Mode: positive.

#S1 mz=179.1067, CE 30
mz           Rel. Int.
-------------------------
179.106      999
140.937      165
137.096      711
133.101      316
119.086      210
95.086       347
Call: Ion C11H15O2+, likely [M+H]+ of C11H14O2; structure open. The spectrum may be mixed. Elutes at 231 s.
Possible structures for C11H14O2 [M+H]+ (probability): 2-Phenylpropyl Acetate, CC(=O)OCC(C)c1ccccc1, p=7%; methyl 5,5-dimethylcyclohepta-1,3,6-triene-1-carboxylate, COC(=O)C1=CC=CC(C)(C)C=C1, p=3%; not listed, p=90%
Fragment ions: 95.086 C7H11+ (C4H4O2 lost); 119.086 C9H11+ (C2H4O2 lost); 133.101 C10H13+ (CH2O2 lost); 137.096 C9H13O+ (C2H2O lost); 179.106 C11H15O2+ (precursor)

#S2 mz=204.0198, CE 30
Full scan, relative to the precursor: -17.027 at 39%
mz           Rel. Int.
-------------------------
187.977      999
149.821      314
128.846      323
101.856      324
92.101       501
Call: Reads as inorganic or metal-containing ion. Elutes at 232 s.

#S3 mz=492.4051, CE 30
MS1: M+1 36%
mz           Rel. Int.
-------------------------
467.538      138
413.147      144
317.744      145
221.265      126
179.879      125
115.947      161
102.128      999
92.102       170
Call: Ion formula probably C30H54NO4+. Some main peaks are unassigned, so the spectrum may be mixed. Elutes at 232 s.

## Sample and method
Organism or sample type: Homo sapiens
MS platform: Thermo Q Exactive Orbitrap
This injection: extract: MeOH:MeCN:H2O (5:3:2); material: cultured CD34+-derived reticulocytes; method: lipidomics, positive mode
Project: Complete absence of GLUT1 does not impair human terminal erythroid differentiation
